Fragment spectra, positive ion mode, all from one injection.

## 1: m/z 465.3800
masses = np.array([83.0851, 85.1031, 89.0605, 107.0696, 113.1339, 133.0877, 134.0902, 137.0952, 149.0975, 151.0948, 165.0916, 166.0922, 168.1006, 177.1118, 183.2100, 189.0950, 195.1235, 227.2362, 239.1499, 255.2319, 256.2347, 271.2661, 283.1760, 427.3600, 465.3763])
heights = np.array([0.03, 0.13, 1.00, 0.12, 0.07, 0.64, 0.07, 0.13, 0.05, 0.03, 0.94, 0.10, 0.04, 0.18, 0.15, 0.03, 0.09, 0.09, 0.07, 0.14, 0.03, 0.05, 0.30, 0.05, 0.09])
annotation = ["", "", "", "C4H11O3+", "", "", "", "", "", "", "C10H13O2+", "", "", "", "", "", "C8H19O5+", "", "C10H23O6+", "C16H31O2+", "", "", "C12H27O7+", "", "C25H53O7+ (precursor)"]
Result: Tentatively CCCCCCCCCCCCCOCCOCCOCCOCCOCCOCCO or a related isomer (C25H52O7, [M+H]+). Likely class: Organooxygen compounds. Observed at 339 s.
Chance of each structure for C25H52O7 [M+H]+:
  0.38 CCCCCCCCCCCCCOCCOCCOCCOCCOCCOCCO
  0.06 CC(C)CCCCCCCCCCOCCOCCOCCOCCOCCOCCO
  0.56 none of these

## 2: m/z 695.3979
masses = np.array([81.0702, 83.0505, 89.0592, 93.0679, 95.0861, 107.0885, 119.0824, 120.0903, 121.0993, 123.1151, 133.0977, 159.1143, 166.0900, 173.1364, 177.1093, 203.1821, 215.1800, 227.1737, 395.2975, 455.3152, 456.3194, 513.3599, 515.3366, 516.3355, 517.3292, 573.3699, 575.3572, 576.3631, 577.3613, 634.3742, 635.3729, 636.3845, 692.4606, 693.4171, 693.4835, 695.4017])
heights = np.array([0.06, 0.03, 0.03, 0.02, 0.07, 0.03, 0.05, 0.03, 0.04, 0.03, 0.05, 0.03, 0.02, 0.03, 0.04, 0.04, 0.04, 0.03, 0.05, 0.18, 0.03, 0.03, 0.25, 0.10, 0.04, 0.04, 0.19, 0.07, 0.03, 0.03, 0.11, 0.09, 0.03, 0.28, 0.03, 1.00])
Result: Low-mass fragments fit 133.0977 C5H13N2O2+, 95.0861 C7H11+, 81.0702 C6H9+. Observed at 342 s.

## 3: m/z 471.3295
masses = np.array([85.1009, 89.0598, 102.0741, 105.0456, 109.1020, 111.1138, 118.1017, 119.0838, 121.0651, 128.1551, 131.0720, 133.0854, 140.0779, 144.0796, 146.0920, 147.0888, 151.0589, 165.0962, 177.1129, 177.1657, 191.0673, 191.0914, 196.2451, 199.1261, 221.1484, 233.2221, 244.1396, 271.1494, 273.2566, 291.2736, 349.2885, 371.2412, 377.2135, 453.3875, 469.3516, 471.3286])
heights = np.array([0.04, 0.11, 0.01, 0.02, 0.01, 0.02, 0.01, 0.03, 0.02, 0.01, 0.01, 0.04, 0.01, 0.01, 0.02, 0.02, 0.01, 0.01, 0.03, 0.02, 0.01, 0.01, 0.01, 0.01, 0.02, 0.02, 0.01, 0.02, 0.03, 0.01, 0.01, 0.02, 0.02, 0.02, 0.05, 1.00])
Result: Best ion formula, uncertain: C24H48NaO7+. Observed at 342 s.

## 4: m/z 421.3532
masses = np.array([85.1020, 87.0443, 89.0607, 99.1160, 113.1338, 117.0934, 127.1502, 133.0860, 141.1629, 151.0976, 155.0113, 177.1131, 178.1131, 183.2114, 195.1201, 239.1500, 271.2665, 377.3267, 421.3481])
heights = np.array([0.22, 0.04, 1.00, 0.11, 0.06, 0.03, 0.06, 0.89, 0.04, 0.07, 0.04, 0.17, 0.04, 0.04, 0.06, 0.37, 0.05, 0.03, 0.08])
annotation = ["C6H13+", "", "", "C7H15+", "", "", "", "", "", "C6H15O4+", "", "", "", "", "", "C10H23O6+", "", "", "C23H49O6+ (precursor)"]
Result: C23H49O6+; most likely C23H48O6 as [M+H]+. No structure assigned. Likely class: Organooxygen compounds. A better scan would help confirm this. Observed at 339 s.
Chance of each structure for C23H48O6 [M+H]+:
  0.44 2-[2-[2-[2-(2-tridecoxyethoxy)ethoxy]ethoxy]ethoxy]ethanol, CCCCCCCCCCCCCOCCOCCOCCOCCOCCO
  0.56 none of these

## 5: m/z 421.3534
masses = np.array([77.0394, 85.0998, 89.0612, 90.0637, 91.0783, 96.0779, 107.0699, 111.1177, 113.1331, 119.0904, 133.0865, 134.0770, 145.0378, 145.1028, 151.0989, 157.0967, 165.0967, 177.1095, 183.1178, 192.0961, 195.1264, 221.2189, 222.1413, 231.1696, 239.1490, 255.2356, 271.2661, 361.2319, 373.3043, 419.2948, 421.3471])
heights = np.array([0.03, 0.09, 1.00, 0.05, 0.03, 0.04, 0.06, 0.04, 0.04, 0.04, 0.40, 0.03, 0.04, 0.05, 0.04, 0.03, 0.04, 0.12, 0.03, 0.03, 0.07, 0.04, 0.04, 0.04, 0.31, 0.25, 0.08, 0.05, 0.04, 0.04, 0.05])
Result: Composition C23H49O6+; not identified further. A better scan would help confirm this. Much of the strong signal is not assigned to this ion. Observed at 341 s.

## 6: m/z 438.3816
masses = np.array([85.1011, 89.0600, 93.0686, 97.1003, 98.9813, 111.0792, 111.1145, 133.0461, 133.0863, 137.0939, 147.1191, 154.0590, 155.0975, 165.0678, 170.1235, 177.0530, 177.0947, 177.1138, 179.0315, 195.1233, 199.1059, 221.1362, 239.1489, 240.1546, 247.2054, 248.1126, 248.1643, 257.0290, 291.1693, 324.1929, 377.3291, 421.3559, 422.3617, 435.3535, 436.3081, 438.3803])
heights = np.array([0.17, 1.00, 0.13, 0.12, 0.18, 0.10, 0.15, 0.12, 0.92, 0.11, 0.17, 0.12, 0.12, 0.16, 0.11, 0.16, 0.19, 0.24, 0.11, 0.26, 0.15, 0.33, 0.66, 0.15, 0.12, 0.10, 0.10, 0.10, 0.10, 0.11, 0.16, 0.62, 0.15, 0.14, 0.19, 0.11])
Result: Precursor loses NH3 to 421.3559. Low-mass fragments fit 133.0863 C6H13O3+, 89.0600 C4H9O2+, 85.1011 C6H13+. Observed at 342 s.

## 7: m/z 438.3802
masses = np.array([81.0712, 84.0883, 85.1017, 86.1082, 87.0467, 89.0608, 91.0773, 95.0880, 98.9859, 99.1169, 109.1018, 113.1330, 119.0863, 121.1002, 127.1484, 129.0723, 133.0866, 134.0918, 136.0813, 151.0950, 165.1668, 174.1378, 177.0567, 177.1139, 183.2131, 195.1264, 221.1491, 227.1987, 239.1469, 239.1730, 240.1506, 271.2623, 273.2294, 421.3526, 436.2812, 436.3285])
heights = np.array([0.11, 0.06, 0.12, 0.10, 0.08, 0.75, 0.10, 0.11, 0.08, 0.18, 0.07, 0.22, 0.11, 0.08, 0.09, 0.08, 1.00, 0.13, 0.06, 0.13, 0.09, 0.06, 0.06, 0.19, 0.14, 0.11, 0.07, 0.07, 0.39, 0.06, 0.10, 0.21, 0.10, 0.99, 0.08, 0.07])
annotation = ["", "", "C6H13+", "", "", "", "", "", "", "C7H15+", "C8H13+", "C8H17+", "C9H11+", "", "C9H19+", "", "", "", "", "", "", "", "", "", "", "", "", "", "", "", "", "", "", "C23H49O6+ (NH3 lost)", "", ""]
Result: Best ion formula, uncertain: C23H52NO6+. This ion alone may not settle the call. Observed at 340 s.

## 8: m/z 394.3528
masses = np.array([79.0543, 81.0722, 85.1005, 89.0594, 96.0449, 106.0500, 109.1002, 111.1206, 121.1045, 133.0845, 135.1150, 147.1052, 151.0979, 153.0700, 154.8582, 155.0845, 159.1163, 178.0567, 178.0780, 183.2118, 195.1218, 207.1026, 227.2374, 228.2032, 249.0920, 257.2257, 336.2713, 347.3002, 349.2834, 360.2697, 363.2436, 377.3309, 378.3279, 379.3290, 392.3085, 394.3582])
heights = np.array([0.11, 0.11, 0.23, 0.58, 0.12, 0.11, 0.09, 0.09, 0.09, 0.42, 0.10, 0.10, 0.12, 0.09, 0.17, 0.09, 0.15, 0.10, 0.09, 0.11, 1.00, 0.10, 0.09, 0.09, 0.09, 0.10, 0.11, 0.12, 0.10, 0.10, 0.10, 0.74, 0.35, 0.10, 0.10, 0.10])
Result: Best ion formula, uncertain: C21H48NO5+. Observed at 342 s.

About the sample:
Organism or sample type: Homo sapiens
MS platform: maXis
Preparation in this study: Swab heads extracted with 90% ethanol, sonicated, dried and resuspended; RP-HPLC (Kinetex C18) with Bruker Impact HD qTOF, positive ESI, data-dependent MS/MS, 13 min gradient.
Extract: 90% ethanol
Method: RP C18 LC-MS/MS positive, maXis qTOF
Material: feces (swab extract)
Data set: AMG 500 antibiotics 09222016
MassIVE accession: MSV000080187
